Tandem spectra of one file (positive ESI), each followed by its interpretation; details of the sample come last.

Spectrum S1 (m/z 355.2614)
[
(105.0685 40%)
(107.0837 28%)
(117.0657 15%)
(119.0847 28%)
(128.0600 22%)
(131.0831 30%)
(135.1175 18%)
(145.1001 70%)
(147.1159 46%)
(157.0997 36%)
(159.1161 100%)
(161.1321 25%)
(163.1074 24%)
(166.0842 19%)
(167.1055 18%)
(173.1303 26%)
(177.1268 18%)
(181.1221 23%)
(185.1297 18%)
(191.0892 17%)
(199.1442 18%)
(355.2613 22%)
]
Ion formula probably C24H35O2+. Eluted at 6.7 min.

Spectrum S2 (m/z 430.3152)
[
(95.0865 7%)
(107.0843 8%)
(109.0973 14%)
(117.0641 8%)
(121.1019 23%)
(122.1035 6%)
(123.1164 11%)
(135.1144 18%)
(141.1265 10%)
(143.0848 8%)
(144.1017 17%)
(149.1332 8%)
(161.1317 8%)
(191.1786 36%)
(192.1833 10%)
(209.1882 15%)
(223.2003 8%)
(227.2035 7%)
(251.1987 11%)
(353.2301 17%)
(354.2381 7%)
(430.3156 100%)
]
The ion is C23H44NO6+. Eluted at 6.8 min.

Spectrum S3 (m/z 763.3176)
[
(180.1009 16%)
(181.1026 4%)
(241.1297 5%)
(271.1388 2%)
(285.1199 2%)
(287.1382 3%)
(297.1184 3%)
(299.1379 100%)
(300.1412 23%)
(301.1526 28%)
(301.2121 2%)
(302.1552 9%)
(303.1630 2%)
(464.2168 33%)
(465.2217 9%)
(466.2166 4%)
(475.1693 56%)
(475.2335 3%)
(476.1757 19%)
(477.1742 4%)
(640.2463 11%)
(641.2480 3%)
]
Ion formula probably C39H47N4O12+. (p = 0.61). Eluted at 7.0 min.
Peak assignments: 640.2463: C32H38N3O11+ | 476.1757: C20H30NO12+ | 475.1693: C23H27N2O9+ | 464.2168: C26H30N3O5+ | 301.1526: C17H21N2O3+ | 299.1379: C17H19N2O3+ | 180.1009: C10H14NO2+

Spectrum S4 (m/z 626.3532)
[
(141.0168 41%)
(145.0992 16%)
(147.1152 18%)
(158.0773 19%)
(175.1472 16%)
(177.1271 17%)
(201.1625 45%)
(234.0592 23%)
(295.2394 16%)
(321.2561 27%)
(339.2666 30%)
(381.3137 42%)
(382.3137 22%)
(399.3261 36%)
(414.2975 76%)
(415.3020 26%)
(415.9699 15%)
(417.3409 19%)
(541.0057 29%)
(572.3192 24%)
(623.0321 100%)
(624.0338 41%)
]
Ion formula probably C32H52NO11+. Likely class: Steroids and steroid derivatives. (p = 0.62). Eluted at 6.8 min.
Peak assignments: 572.3192: C32H46NO8+ loss of 3 H2O | 414.2975: C26H40NO3+ | 399.3261: C27H43O2+ | 381.3137: C27H41O+ | 339.2666: C24H35O+ | 321.2561: C24H33+ | 295.2394: C22H31+ | 234.0592: C8H12NO7+ | 201.1625: C15H21+ | 177.1271: C12H17O+ | 175.1472: C13H19+ | 147.1152: C11H15+ | 141.0168: C6H5O4+
Ranked candidates for C32H51NO11 [M+H]+: Glycochenodeoxycholic acid 3-glucuronide, CC(CCC(=O)NCC(=O)O)C1CCC2C3C(O)CC4CC(OC5OC(C(=O)O)C(O)C(O)C5O)CCC4(C)C3CCC12C, p=0.22 | CC(CCC(=O)NCC(=O)O)C1CCC2C3CCC4CC(OC5OC(C(=O)O)C(O)C(O)C5O)CCC4(C)C3CC(O)C12C (in silico), p=0.05 | other, p=0.73

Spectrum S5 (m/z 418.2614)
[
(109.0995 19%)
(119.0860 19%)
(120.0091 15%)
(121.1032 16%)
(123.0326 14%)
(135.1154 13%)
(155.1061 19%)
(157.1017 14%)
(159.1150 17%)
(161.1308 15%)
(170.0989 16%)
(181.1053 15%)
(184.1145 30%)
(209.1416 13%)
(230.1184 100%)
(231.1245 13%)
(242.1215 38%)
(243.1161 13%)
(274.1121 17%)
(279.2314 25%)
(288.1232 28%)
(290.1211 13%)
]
By mass alone: 119.0860 C9H11+. No formula scored well. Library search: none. Eluted at 6.7 min.

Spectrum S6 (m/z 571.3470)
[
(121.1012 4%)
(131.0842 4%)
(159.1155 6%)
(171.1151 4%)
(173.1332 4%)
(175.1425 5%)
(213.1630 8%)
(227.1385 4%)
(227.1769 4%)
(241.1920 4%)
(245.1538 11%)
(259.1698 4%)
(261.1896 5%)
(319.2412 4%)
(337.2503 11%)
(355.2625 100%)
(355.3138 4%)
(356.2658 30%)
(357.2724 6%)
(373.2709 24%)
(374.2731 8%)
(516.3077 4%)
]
The ion is C30H51O10+. Some main peaks are unassigned, so the spectrum may be mixed. Eluted at 6.5 min.

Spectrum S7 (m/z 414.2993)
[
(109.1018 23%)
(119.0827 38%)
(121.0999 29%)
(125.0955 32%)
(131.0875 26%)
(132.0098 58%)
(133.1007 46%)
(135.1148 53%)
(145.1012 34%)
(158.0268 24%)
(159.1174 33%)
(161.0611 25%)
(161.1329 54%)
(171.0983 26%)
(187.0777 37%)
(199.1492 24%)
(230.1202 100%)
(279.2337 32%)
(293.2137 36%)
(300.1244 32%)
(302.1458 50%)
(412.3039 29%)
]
Ion formula probably C26H40NO3+. Some main peaks are unassigned, so the spectrum may be mixed. Eluted at 6.5 min.

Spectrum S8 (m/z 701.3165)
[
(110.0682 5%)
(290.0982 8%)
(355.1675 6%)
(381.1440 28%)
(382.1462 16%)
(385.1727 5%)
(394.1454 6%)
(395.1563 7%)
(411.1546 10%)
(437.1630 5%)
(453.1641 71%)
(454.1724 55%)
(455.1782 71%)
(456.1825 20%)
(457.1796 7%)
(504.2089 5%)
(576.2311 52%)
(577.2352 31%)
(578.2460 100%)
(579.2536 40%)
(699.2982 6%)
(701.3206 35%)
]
Ion C38H45N4O9+, likely [M+H]+ of C38H44N4O9; structure open. Likely class: Tetrapyrroles and derivatives. (p = 0.81). Eluted at 6.6 min.
Peak assignments: 701.3206: C38H45N4O9+ (precursor) | 579.2536: C33H39O9+ | 578.2460: C31H36N3O8+ | 576.2311: C31H34N3O8+ | 504.2089: C28H30N3O6+ | 454.1724: C27H24N3O4+ | 453.1641: C24H25N2O7+ | 437.1630: C19H25N4O8+ | 385.1727: C21H25N2O5+ | 381.1440: C21H21N2O5+
Ranked candidates for C38H44N4O9 [M+H]+: C=CC1=C(C)C(Cc2[nH]c(C3c4[nH]c(Cc5[nH]c(C=O)c(C)c5CCOC(=O)CC)c(C)c4C(=O)C3C(=O)OC)c(CCC(=O)O)c2C)NC1=O (in silico), p=0.13 | other, p=0.87

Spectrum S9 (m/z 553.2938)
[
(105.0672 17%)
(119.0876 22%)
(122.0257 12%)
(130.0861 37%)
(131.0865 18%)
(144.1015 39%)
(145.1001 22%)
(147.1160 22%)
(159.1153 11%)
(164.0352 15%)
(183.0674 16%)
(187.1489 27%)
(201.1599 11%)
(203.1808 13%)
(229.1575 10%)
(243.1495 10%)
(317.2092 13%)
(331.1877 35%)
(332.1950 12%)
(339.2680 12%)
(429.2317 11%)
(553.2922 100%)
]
By mass alone: 159.1153 C12H15+, 147.1160 C11H15+, 145.1001 C11H13+, 130.0861 C6H12NO2+. No formula scored well. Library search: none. Eluted at 6.7 min.

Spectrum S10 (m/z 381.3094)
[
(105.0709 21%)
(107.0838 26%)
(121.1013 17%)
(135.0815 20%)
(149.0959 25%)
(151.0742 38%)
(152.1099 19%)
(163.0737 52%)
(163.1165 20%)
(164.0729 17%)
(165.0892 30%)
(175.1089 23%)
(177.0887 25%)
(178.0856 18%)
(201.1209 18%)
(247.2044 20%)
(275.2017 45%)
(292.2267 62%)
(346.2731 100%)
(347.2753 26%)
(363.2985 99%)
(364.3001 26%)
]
Ion formula probably C22H41N2O3+. (p = 0.55). Eluted at 6.9 min.
Peak assignments: 363.2985: C22H39N2O2+ loss of H2O | 346.2731: C22H36NO2+ loss of H2O + NH3 | 292.2267: C18H30NO2+ loss of C4H11NO | 247.2044: C17H27O+ | 178.0856: C10H12NO2+ | 165.0892: C10H13O2+ | 163.0737: C10H11O2+ | 151.0742: C9H11O2+ | 149.0959: C10H13O+ | 121.1013: C9H13+

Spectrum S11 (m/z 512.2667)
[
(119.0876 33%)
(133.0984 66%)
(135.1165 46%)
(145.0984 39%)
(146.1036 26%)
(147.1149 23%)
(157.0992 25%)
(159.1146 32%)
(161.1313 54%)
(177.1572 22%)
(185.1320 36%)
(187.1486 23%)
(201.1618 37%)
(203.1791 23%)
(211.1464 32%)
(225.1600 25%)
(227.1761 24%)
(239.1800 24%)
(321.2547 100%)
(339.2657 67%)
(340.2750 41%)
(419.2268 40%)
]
Ion formula probably C26H42NO7S+. Likely class: Steroids and steroid derivatives. (p = 0.67). Eluted at 6.7 min.
Peak assignments: 419.2268: C23H33NO6+• | 340.2750: C24H36O+• | 339.2657: C24H35O+ | 321.2547: C24H33+ | 211.1464: C16H19+ | 203.1791: C15H23+ | 201.1618: C15H21+ | 185.1320: C14H17+ | 161.1313: C12H17+ | 135.1165: C10H15+ | 119.0876: C6H15S+
Ranked candidates for C26H41NO7S [M+H]+: CC(CCC(=O)NCC(=O)O)C1CCC2C3CC=C4CC(OS(=O)(=O)O)CCC4(C)C3CCC12C, p=0.12 | other, p=0.88

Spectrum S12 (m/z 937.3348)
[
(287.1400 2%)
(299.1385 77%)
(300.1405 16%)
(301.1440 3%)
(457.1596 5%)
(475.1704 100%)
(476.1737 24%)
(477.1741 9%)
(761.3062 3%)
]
[M+H]+ of C45H52N4O18; a weak lead is Bilirubin diglucuronide, C=CC1=C(C)C(=Cc2[nH]c(Cc3[nH]c(C=C4NC(=O)C(C)=C4C=C)c(C)c3CCC(=O)OC3OC(C(=O)O)C(O)C(O)C3O)c(CCC(=O)OC3OC(C(=O)O)C(O)C(O)C3O)c2C)NC1=O or something close to it. Likely class: Tetrapyrroles and derivatives. (p = 0.52). Eluted at 6.5 min.
Peak assignments: 299.1385: C17H19N2O3+
Ranked candidates for C45H52N4O18 [M+H]+: Bilirubin diglucuronide, C=CC1=C(C)C(=Cc2[nH]c(Cc3[nH]c(C=C4NC(=O)C(C)=C4C=C)c(C)c3CCC(=O)OC3OC(C(=O)O)C(O)C(O)C3O)c(CCC(=O)OC3OC(C(=O)O)C(O)C(O)C3O)c2C)NC1=O, p=0.30 | C=CC1=C(C)C(OC(=O)C2OC(O)C(O)C(O)C2O)=NC1=Cc1[nH]c(Cc2[nH]c(C=C3N=C(OC(=O)C4OC(O)C(O)C(O)C4O)C(C=C)=C3C)c(C)c2CCC(=O)O)c(CCC(=O)O)c1C, p=0.04 | other, p=0.66

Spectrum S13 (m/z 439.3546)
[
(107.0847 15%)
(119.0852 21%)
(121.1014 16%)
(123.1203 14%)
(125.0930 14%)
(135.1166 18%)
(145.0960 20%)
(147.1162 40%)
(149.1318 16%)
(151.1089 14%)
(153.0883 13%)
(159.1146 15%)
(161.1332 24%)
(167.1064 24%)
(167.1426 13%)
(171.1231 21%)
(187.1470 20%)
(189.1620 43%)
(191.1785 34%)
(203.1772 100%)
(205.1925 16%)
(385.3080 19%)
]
[M+H-H2O]+ of C30H48O3; probably Oleanolic acid, CC1(C)CCC2(C(=O)O)CCC3(C)C(=CCC4C5(C)CCC(O)C(C)(C)C5CCC43C)C2C1 or a near isomer. (p = 0.82). Eluted at 6.9 min.
Peak assignments: 385.3080: C26H41O2+ loss of C4H6 | 203.1772: C15H23+ | 191.1785: C14H23+ | 189.1620: C14H21+ | 187.1470: C14H19+ | 167.1426: C11H19O+ | 167.1064: C10H15O2+ | 149.1318: C11H17+ | 147.1162: C11H15+ | 135.1166: C10H15+ | 121.1014: C9H13+ | 119.0852: C9H11+ | 107.0847: C8H11+
Ranked candidates for C30H48O3 [M+H-H2O]+: Oleanolic acid, CC1(C)CCC2(C(=O)O)CCC3(C)C(=CCC4C5(C)CCC(O)C(C)(C)C5CCC43C)C2C1, p=0.20 | Ursolic acid (Malol), CC1CC(C(=O)O)C2CCC3(C)C(=CCC4C5(C)CCC(O)C(C)(C)C5CCC43C)C2C1C, p=0.08 | Oleanolic Acid (Caryophyllin), CC1(C)CC(C(=O)O)C2CCC3(C)C(=CCC4C5(C)CCC(O)C(C)(C)C5CCC43C)C2C1, p=0.08 | Dulcioic acid, CC1C(C(=O)O)CCC2(C)CCC3(C)C(=CCC4C5(C)CCC(O)C(C)(C)C5CCC43C)C12, p=0.06 | Ursolic acid, CC1CCC2(C(=O)O)CCC3(C)C(=CCC4C5(C)CCC(O)C(C)(C)C5CCC43C)C2C1C, p=0.06 | other, p=0.52

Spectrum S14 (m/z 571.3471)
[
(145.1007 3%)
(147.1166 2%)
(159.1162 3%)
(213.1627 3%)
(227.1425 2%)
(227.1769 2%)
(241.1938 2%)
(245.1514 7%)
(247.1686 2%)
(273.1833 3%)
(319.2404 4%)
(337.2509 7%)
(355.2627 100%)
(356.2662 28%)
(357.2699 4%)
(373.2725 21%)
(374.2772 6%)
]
The ion is C30H51O10+. Some main peaks are unassigned, so the spectrum may be mixed. Eluted at 6.5 min.

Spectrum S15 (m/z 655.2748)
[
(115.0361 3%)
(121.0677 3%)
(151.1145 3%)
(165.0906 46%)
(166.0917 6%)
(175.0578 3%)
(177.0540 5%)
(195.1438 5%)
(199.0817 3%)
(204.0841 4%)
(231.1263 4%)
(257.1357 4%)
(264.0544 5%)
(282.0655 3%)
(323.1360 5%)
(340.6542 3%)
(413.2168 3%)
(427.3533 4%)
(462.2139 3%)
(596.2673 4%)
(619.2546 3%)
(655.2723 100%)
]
Ion formula probably C36H39N4O8+. (p = 0.55). Eluted at 7.0 min.
Peak assignments: 655.2723: C36H39N4O8+ (precursor) | 619.2546: C36H35N4O6+ loss of 2 H2O | 462.2139: C30H28N3O2+ | 323.1360: C19H19N2O3+ | 199.0817: C7H11N4O3+ | 195.1438: C6H19N4O3+ | 177.0540: C10H9O3+ | 165.0906: C10H13O2+

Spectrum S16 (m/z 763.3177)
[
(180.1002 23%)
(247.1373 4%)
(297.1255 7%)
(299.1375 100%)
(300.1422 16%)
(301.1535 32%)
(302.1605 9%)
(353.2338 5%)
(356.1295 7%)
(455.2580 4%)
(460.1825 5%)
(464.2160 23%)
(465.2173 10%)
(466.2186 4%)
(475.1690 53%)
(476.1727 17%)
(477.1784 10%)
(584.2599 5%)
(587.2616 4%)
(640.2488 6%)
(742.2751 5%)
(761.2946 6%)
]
Ion formula probably C39H47N4O12+. (p = 0.61). Eluted at 6.9 min.
Peak assignments: 475.1690: C23H27N2O9+ | 464.2160: C26H30N3O5+ | 356.1295: C11H22N3O10+ | 301.1535: C17H21N2O3+ | 299.1375: C17H19N2O3+ | 297.1255: C22H17O+ | 180.1002: C10H14NO2+

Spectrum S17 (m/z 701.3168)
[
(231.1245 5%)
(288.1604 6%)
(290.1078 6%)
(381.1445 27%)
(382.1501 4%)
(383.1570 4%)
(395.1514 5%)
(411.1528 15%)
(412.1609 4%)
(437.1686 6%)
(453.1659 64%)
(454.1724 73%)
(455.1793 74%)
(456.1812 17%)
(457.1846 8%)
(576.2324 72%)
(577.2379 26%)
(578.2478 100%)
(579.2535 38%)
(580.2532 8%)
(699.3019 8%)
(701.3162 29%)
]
Ion C38H45N4O9+, likely [M+H]+ of C38H44N4O9; structure open. Likely class: Tetrapyrroles and derivatives. (p = 0.81). Eluted at 6.6 min.
Peak assignments: 701.3162: C38H45N4O9+ (precursor) | 455.1793: C24H27N2O7+ | 454.1724: C27H24N3O4+ | 437.1686: C24H25N2O6+ | 411.1528: C22H23N2O6+
Ranked candidates for C38H44N4O9 [M+H]+: C=CC1=C(C)C(Cc2[nH]c(C3c4[nH]c(Cc5[nH]c(C=O)c(C)c5CCOC(=O)CC)c(C)c4C(=O)C3C(=O)OC)c(CCC(=O)O)c2C)NC1=O (in silico), p=0.13 | other, p=0.87

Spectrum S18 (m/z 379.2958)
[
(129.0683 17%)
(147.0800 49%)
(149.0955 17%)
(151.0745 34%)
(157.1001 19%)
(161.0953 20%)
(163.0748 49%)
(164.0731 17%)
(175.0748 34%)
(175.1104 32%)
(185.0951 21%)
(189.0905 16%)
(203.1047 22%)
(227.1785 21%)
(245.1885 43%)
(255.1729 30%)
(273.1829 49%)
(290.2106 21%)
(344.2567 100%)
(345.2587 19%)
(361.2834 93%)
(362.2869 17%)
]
Ion C22H39N2O3+, likely [M+H]+ of C22H38N2O3; structure open. (p = 0.77). Eluted at 6.5 min.
Peak assignments: 361.2834: C22H37N2O2+ loss of H2O | 344.2567: C22H34NO2+ loss of H2O + NH3 | 290.2106: C18H28NO2+ loss of C4H11NO | 245.1885: C17H25O+ | 203.1047: C13H15O2+ | 189.0905: C12H13O2+ | 185.0951: C13H13O+ | 175.1104: C12H15O+ | 175.0748: C11H11O2+ | 163.0748: C10H11O2+ | 161.0953: C11H13O+ | 157.1001: C12H13+ | 151.0745: C9H11O2+ | 149.0955: C10H13O+ | 147.0800: C10H11O+ | 129.0683: C10H9+

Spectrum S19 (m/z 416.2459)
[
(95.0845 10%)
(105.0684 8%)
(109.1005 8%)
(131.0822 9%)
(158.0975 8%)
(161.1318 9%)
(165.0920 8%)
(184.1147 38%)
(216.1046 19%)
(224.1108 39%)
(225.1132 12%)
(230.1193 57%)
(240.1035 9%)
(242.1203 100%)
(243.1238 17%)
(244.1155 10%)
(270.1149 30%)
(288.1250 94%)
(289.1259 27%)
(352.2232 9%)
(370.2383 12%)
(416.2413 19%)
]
Ion formula probably C21H38NO5S+. This scan alone may not settle the call. (p = 0.76). Eluted at 6.8 min.
Peak assignments: 416.2413: C21H38NO5S+ (precursor) | 370.2383: C20H36NO3S+ loss of CH2O2 | 288.1250: C13H22NO4S+ | 270.1149: C13H20NO3S+ | 244.1155: C11H18NO5+ | 242.1203: C12H20NO2S+ | 240.1035: C12H18NO2S+ | 230.1193: C11H20NO2S+ | 224.1108: C12H18NOS+ | 216.1046: C10H18NO2S+ | 184.1147: C10H18NS+ | 161.1318: C12H17+ | 109.1005: C8H13+ | 95.0845: C7H11+

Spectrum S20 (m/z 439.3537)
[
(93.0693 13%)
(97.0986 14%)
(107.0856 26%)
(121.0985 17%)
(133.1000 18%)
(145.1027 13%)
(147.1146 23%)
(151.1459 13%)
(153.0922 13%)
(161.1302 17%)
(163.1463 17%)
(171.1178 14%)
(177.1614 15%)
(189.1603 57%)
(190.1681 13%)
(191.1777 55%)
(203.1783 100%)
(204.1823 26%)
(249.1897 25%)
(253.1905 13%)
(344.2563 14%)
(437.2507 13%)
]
The ion is C30H47O2+. This scan alone may not settle the call. Some main peaks are unassigned, so the spectrum may be mixed. Eluted at 6.9 min.

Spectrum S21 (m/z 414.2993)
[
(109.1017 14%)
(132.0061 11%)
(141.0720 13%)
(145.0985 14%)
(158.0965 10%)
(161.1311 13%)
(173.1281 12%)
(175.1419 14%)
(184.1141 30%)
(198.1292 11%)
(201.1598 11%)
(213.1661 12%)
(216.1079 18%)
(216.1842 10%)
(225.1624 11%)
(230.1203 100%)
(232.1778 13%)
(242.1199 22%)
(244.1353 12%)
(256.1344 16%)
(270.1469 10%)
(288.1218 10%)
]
Ion formula probably C26H40NO3+. This scan alone may not settle the call. Some main peaks are unassigned, so the spectrum may be mixed. Eluted at 6.7 min.

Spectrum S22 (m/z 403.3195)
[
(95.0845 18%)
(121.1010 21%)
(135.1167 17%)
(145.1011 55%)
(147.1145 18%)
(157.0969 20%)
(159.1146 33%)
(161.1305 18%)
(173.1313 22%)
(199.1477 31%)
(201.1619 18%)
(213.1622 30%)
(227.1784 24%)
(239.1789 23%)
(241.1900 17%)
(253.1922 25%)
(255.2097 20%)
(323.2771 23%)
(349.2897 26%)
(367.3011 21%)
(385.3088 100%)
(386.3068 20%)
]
[M+H-2H2O]+ of C26H46O5; probably CC(CCC(O)CCO)C1CCC2C3C(O)CC4CC(O)CCC4(C)C3CC(O)C12C or a near isomer. Likely class: Steroids and steroid derivatives. (p = 0.80). Eluted at 6.9 min.
Peak assignments: 385.3088: C26H41O2+ loss of H2O | 255.2097: C19H27+ | 227.1784: C17H23+ | 213.1622: C16H21+ | 201.1619: C15H21+ | 199.1477: C15H19+ | 173.1313: C13H17+ | 145.1011: C11H13+ | 135.1167: C10H15+ | 121.1010: C9H13+ | 95.0845: C7H11+
Ranked candidates for C26H46O5 [M+H-2H2O]+: CC(O)C(O)CCC(C)C1CCC2C3C(O)CC4CC(O)CCC4(C)C3CC(O)C12C, p=0.19 | CC(CCC(O)CCO)C1CCC2C3C(O)CC4CC(O)CCC4(C)C3CC(O)C12C, p=0.13 | other, p=0.68

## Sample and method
Listed for the study as a whole: Homo sapiens, Rattus norvegicus
Acquired on: maXis
Preparation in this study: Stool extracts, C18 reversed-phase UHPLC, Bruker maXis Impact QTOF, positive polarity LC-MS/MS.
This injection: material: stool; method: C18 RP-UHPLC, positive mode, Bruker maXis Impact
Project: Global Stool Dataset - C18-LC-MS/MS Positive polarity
